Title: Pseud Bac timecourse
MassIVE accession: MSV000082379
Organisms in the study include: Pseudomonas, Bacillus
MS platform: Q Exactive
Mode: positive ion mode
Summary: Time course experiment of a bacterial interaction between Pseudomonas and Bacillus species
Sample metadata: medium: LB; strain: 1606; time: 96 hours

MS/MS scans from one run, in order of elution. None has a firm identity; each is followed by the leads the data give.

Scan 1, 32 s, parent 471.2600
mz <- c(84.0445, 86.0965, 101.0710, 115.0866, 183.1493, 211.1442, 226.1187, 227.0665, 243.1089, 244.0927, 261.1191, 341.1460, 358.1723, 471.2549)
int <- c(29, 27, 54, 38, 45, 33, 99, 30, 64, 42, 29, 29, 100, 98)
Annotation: By mass alone: 115.0866 C5H11N2O+, 101.0710 C4H9N2O+, 86.0965 C5H12N+, 84.0445 C4H6NO+. Formula: undetermined. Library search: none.

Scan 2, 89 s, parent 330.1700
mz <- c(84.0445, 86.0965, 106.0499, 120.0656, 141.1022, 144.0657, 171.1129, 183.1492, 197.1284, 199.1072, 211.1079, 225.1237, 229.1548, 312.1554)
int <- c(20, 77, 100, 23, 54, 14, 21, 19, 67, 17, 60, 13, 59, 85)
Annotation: By mass alone: 171.1129 C8H15N2O2+, 144.0657 C6H10NO3+, 141.1022 C7H13N2O+, 120.0656 C4H10NO3+, 106.0499 C3H8NO3+, 86.0965 C5H12N+, 84.0445 C4H6NO+. Formula: undetermined. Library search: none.

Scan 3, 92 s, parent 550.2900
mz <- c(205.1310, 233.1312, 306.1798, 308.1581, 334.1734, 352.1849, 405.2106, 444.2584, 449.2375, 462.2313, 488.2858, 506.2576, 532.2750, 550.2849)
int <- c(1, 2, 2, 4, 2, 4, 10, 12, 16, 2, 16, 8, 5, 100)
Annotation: Formula: undetermined. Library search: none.

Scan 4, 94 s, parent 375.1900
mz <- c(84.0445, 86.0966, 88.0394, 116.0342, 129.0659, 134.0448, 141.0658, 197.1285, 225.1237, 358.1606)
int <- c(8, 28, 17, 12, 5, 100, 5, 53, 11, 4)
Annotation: Formula candidates: C20H27N2O5+ (93% of fragment height). Assuming C20H27N2O5+: fragment formulas: 225.1237 C11H17N2O3+, 197.1285 C10H17N2O2+, 141.0658 C6H9N2O2+, 134.0448 C4H8NO4+, 129.0659 C5H9N2O2+, 116.0342 C4H6NO3+, 88.0394 C3H6NO2+, 86.0966 C5H12N+, 84.0445 C4H6NO+. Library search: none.

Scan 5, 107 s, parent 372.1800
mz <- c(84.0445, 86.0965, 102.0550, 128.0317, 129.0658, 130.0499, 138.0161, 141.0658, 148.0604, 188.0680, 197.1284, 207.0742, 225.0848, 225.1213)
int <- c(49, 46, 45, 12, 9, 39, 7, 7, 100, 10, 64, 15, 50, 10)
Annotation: By mass alone: 141.0658 C6H9N2O2+, 130.0499 C5H8NO3+, 129.0658 C5H9N2O2+, 102.0550 C4H8NO2+, 86.0965 C5H12N+, 84.0445 C4H6NO+. Formula: undetermined. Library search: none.

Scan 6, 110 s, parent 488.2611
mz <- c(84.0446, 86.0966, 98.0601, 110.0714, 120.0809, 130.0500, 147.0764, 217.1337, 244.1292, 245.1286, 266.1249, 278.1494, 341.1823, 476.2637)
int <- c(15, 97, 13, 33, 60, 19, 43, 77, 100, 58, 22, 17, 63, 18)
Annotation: By mass alone: 147.0764 C5H11N2O3+, 130.0500 C5H8NO3+, 120.0809 C8H10N+, 98.0601 C5H8NO+, 86.0966 C5H12N+, 84.0446 C4H6NO+. Formula: undetermined. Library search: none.

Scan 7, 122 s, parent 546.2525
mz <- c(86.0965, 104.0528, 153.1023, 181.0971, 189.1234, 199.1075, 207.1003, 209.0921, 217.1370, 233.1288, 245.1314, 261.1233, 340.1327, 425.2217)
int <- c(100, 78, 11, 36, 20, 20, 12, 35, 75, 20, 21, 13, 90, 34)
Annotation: By mass alone: 153.1023 C8H13N2O+, 86.0965 C5H12N+. Formula: undetermined. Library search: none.

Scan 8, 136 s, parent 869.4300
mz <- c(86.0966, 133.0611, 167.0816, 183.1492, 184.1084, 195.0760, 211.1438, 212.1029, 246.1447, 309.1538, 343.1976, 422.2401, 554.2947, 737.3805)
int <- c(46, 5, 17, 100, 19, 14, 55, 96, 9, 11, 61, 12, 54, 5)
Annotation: By mass alone: 167.0816 C8H11N2O2+, 86.0966 C5H12N+. Formula: undetermined. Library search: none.

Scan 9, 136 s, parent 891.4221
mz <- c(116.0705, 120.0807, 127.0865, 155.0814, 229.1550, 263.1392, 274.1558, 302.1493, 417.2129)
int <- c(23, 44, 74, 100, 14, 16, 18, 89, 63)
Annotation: By mass alone: 155.0814 C7H11N2O2+, 120.0807 C8H10N+, 116.0705 C5H10NO2+. Formula: undetermined. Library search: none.

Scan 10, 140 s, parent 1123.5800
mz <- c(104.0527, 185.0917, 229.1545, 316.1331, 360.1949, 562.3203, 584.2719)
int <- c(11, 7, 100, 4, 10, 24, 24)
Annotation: Ion C48H87N10O16S2+, likely [2M+H]+ of C24H43N5O8S; structure open. Another ion of the same compound would help confirm this.
Annotated peaks: m/z 104.0527 C4H10NS+; m/z 185.0917 C8H13N2O3+; m/z 229.1545 C11H21N2O3+

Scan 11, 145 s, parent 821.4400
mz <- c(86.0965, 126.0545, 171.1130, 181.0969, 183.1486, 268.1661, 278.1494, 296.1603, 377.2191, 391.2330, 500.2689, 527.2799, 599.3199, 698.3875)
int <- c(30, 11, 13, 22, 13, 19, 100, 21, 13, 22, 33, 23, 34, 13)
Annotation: By mass alone: 171.1130 C8H15N2O2+, 86.0965 C5H12N+. Formula: undetermined. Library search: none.

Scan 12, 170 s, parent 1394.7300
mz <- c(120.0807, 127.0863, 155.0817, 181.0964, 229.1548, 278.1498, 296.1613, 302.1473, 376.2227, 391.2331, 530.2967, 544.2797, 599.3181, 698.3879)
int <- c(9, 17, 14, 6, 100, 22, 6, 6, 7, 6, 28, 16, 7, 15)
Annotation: By mass alone: 155.0817 C7H11N2O2+, 120.0807 C8H10N+. Formula: undetermined. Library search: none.

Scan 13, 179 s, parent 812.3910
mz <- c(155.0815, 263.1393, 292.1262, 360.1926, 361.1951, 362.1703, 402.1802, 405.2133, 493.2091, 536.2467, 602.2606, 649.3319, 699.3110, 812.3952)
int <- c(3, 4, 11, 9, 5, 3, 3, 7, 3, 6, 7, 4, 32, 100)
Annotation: Tentatively CCC(C)C(NC(=O)C1CCCN1C(=O)CNC(=O)C1CCCN1C(=O)C(Cc1ccccc1)NC(=O)C1CCCN1C(=O)C(N)Cc1ccc(O)cc1)C(=O)O or a related isomer (C41H55N7O9, [M+Na]+).
Annotated peaks: m/z 155.0815 C7H11N2O2+; m/z 812.3952 C41H55N7NaO9+ (precursor)
Chance of each structure for C41H55N7O9 [M+Na]+: 52% CCC(C)C(NC(=O)C1CCCN1C(=O)CNC(=O)C1CCCN1C(=O)C(Cc1ccccc1)NC(=O)C1CCCN1C(=O)C(N)Cc1ccc(O)cc1)C(=O)O; 4% CC(C)CC(NC(=O)C1CCCN1C(=O)CNC(=O)C1CCCN1C(=O)C(Cc1ccccc1)NC(=O)C1CCCN1C(=O)C(N)Cc1ccc(O)cc1)C(=O)O (in silico); 44% other

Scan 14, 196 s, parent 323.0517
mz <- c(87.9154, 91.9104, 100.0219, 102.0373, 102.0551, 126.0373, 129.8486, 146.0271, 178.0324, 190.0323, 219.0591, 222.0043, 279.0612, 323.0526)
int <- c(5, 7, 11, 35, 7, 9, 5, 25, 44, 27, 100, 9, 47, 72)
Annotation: [M+H]+ of C14H14N2O3S2, probably CN1C(C(=O)O)CSC1c1csc(-c2ccccc2O)n1. Likely class: Carboxylic acids and derivatives.
Annotated peaks: m/z 100.0219 C4H6NS+; m/z 102.0373 C4H8NS+; m/z 102.0551 C4H8NO2+; m/z 126.0373 C6H8NS+; m/z 146.0271 C5H8NO2S+; m/z 178.0324 C9H8NOS+; m/z 190.0323 C10H8NOS+; m/z 219.0591 C11H11N2OS+; m/z 222.0043 C10H8NOS2+; m/z 279.0612 C13H15N2OS2+ (CO2 lost); m/z 323.0526 C14H15N2O3S2+ (precursor)
Chance of each structure for C14H14N2O3S2 [M+H]+: 72% CN1C(C(=O)O)CSC1c1csc(-c2ccccc2O)n1; 28% other

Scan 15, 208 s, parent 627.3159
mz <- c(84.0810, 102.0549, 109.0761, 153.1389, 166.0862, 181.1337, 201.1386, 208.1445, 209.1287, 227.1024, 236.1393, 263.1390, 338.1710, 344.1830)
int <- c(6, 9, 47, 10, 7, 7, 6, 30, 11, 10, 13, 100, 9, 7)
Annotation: By mass alone: 153.1389 C9H17N2+, 109.0761 C6H9N2+, 102.0549 C4H8NO2+, 84.0810 C5H10N+. Formula: undetermined. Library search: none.

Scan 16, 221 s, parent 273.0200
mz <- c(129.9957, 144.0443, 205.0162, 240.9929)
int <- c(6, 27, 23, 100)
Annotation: Losses from the precursor: CH4O to 240.9929. Formula candidates: C11H11Cl2N2O2+ (89% of fragment height). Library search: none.

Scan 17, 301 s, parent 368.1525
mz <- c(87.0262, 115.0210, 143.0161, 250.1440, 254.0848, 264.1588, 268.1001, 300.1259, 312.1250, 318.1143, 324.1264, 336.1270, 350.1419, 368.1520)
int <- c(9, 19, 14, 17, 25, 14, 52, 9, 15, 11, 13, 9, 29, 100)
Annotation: Ion C18H26NO5S+, likely [M+H]+ of C18H25NO5S; structure open.
Annotated peaks: m/z 87.0262 C4H7S+; m/z 115.0210 C5H7OS+; m/z 143.0161 C6H7O2S+; m/z 250.1440 C14H20NO3+; m/z 254.0848 C12H16NO3S+; m/z 264.1588 C15H22NO3+; m/z 268.1001 C13H18NO3S+; m/z 300.1259 C14H22NO4S+ (C4H4O lost); m/z 312.1250 C15H22NO4S+ (C3H4O lost); m/z 318.1143 C17H20NO3S+ (CH6O2 lost); m/z 324.1264 C16H22NO4S+ (C2H4O lost); m/z 336.1270 C17H22NO4S+ (CH4O lost); m/z 350.1419 C18H24NO4S+ (H2O lost); m/z 368.1520 C18H26NO5S+ (precursor)

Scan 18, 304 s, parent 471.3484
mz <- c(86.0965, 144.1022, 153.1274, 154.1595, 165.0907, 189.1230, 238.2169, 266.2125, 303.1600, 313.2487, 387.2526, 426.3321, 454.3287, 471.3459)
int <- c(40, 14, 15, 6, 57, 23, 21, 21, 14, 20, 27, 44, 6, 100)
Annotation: By mass alone: 154.1595 C10H20N+, 153.1274 C10H17O+, 144.1022 C7H14NO2+, 86.0965 C5H12N+. Formula: undetermined. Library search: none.

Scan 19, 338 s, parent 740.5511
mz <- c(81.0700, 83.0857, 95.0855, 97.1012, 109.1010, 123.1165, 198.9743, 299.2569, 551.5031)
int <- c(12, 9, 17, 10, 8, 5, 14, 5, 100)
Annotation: Formula candidates: C38H78NO12+ (98% of fragment height). Assuming C38H78NO12+: peaks explained: 551.5031 C35H67O4+, 299.2569 C18H35O3+, 123.1165 C9H15+, 109.1010 C8H13+, 97.1012 C7H13+, 95.0855 C7H11+, 83.0857 C6H11+, 81.0700 C6H9+. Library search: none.

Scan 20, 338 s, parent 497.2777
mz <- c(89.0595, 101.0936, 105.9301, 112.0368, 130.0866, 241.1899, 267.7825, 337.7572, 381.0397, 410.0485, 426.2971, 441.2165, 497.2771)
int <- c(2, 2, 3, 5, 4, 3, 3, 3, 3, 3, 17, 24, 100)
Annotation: Ion formula C28H43NaO4P+; adduct and structure open. Another ion of the same compound would help confirm this.

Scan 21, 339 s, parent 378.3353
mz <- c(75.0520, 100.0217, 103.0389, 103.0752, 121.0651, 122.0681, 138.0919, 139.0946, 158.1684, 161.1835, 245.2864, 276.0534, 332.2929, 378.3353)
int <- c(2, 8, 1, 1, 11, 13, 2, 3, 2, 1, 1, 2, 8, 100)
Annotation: Ion formula C22H45NNaO2+; adduct and structure open. Another ion of the same compound would help confirm this.

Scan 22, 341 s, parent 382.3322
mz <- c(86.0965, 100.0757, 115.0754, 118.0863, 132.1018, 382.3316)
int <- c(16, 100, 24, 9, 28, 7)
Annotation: A weak lead: FA 18:1 amide of valine, C23H43NO3, [M+H]+.
Annotated peaks: m/z 86.0965 C5H12N+; m/z 100.0757 C5H10NO+; m/z 115.0754 C6H11O2+; m/z 118.0863 C5H12NO2+; m/z 132.1018 C6H14NO2+; m/z 382.3316 C23H44NO3+ (precursor)

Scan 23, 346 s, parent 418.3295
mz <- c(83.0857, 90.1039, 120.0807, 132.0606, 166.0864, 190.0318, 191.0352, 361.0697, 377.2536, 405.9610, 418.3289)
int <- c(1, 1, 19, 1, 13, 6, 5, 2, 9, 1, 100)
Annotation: A weak lead: FA 18:1 amide of leucine, C24H45NO3, [M+Na]+. Another ion of the same compound would help confirm this.
Annotated peaks: m/z 83.0857 C6H11+; m/z 120.0807 C8H10N+; m/z 166.0864 C9H12NO2+; m/z 418.3289 C24H45NNaO3+ (precursor)

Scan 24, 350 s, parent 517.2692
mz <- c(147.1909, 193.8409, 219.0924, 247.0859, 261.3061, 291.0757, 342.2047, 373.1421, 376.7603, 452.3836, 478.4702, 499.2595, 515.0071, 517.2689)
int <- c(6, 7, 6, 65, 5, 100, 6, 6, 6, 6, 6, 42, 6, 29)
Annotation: Tentative composition C31H37N2O5+.
Annotated peaks: m/z 219.0924 C15H11N2+; m/z 247.0859 C16H11N2O+; m/z 291.0757 C17H11N2O3+; m/z 342.2047 C21H28NO3+; m/z 373.1421 C24H21O4+; m/z 499.2595 C31H35N2O4+ (H2O lost); m/z 517.2689 C31H37N2O5+ (precursor)

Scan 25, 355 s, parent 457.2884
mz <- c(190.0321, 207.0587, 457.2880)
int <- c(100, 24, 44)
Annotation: Formula candidates: C27H41N2O2S+ (100% of fragment height). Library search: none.

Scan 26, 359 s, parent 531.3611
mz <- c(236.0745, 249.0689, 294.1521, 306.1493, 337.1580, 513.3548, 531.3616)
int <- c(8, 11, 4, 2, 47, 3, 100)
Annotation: Formula candidates: C31H51N2O3S+ (77% of fragment height). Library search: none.

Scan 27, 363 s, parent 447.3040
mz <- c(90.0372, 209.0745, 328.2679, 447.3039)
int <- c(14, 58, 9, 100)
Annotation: Formula candidates: C26H43N2O2S+ (81% of fragment height). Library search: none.

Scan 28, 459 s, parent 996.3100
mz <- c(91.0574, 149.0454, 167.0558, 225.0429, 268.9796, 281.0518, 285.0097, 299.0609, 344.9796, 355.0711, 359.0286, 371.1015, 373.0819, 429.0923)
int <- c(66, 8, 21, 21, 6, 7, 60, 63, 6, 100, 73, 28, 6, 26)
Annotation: Likely siloxane background ion.

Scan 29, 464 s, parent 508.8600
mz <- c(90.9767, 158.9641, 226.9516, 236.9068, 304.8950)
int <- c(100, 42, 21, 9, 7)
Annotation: Likely inorganic or metal-containing ion.
